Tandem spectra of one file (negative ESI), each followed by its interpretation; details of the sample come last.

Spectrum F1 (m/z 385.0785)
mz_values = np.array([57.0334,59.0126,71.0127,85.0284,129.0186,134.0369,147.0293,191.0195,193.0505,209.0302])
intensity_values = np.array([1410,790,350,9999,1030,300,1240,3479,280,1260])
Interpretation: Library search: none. Formula candidates: C17H13N4O7- (85% of fragment height). CE 27.5.

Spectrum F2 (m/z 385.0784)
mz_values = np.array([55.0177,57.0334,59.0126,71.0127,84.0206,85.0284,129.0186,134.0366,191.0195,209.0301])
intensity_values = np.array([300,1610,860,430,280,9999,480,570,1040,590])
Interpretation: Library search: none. Formula candidates: C17H13N4O7- (85% of fragment height). CE 27.5.

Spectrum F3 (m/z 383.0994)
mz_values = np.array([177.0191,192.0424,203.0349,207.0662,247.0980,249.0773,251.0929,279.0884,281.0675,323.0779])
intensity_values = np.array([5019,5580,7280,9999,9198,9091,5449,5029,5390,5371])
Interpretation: Tentative composition C17H19O10-. CE 27.5.
Peak formulas, by exact mass: 323.0779 = C15H15O8- (C2H4O2 lost) | 281.0675 = C13H13O7- | 279.0884 = C14H15O6- | 251.0929 = C13H15O5- | 249.0773 = C13H13O5- | 247.0980 = C14H15O4- | 207.0662 = C11H11O4- | 203.0349 = C11H7O4- | 192.0424 = C10H8O4-• | 177.0191 = C9H5O4-

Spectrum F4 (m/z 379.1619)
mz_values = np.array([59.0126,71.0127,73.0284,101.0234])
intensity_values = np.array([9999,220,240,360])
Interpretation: Tentative composition C16H27O10-. CE 27.5.

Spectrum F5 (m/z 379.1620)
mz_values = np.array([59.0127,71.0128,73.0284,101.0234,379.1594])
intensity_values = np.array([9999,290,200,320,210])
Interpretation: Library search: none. Formula candidates: C17H23N4O6- (95% of fragment height). CE 27.5.

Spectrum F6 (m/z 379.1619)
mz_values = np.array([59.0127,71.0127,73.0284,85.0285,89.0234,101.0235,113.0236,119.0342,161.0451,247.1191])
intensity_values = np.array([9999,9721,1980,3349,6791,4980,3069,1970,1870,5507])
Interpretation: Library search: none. Formula candidates: C17H23N4O6- (92% of fragment height). Mass differences fit C5H8O4 to 247.1191. CE 27.5.

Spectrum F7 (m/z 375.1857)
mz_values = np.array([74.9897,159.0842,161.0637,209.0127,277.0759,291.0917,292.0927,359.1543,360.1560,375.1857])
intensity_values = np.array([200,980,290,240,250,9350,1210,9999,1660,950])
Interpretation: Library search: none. Formula candidates: C19H27N4O2S- (64% of fragment height). Top candidate: [M-H]- of C19H28N4O2S. Under C19H27N4O2S-: assigned ions: 359.1543 C18H23N4O2S-, 291.0917 C13H15N4O2S-. CE 27.5.

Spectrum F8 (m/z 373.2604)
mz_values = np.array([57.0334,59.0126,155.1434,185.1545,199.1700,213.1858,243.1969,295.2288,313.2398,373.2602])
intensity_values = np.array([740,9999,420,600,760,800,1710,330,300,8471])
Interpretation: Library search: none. Formula candidates: C21H33N4O2- (79% of fragment height). CE 27.5.

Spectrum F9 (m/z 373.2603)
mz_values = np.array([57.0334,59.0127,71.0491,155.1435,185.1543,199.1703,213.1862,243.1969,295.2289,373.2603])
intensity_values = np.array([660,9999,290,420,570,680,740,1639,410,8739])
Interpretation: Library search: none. Formula candidates: C21H33N4O2- (69% of fragment height). CE 27.5.

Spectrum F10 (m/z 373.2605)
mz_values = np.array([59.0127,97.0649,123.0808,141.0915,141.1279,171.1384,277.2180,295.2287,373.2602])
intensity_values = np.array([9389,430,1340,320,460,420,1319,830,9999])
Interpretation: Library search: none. Formula candidates: C21H33N4O2- (83% of fragment height). CE 27.5.

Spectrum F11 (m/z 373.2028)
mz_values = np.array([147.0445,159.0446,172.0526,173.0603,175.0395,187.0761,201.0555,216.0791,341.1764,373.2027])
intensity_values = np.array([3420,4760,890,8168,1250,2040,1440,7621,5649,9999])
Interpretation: Tentative composition C22H29O5-. CE 27.5.
Peak formulas, by exact mass: 373.2027 = precursor | 341.1764 = C21H25O4- (CH4O lost) | 216.0791 = C13H12O3-• | 201.0555 = C12H9O3- | 187.0761 = C12H11O2- | 175.0395 = C10H7O3- | 173.0603 = C11H9O2- | 172.0526 = C11H8O2-• | 159.0446 = C10H7O2- | 147.0445 = C9H7O2-

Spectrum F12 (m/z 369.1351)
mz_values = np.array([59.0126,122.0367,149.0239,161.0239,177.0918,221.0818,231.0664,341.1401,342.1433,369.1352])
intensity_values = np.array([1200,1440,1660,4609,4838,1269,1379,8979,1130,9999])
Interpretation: Tentative composition C21H21O6-. CE 27.5.
Peak formulas, by exact mass: 369.1352 = precursor | 341.1401 = C20H21O5- (CO lost) | 231.0664 = C13H11O4- | 221.0818 = C12H13O4- | 177.0918 = C11H13O2- | 161.0239 = C9H5O3- | 149.0239 = C8H5O3- | 122.0367 = C7H6O2-•

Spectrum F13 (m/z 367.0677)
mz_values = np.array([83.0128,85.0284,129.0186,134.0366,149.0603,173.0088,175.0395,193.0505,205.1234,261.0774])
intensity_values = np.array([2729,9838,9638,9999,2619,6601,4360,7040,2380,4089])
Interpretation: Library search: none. Formula candidates: C17H11N4O6- (86% of fragment height). CE 27.5.

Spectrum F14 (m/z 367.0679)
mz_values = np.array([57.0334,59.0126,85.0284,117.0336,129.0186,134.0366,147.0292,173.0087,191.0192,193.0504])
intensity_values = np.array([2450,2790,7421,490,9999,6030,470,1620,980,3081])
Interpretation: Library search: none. Formula candidates: C17H11N4O6- (94% of fragment height). CE 27.5.

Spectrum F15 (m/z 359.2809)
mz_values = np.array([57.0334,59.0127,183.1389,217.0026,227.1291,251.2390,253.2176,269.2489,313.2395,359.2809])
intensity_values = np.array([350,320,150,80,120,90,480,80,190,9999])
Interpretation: Tentative composition C20H39O5-. CE 27.5.
Peak formulas, by exact mass: 359.2809 = precursor | 313.2395 = C18H33O4- (C2H6O lost) | 269.2489 = C17H33O2- (C3H6O3 lost) | 253.2176 = C16H29O2- | 251.2390 = C17H31O- | 183.1389 = C11H19O2-

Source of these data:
Study organism: Lespedeza thunbergii subsp. Formosa
Acquired on: Q Exactive
Title: Reference metabolome of Lespedeza thunbergii subsp. Formosa, several tissues, redundant spectra removed
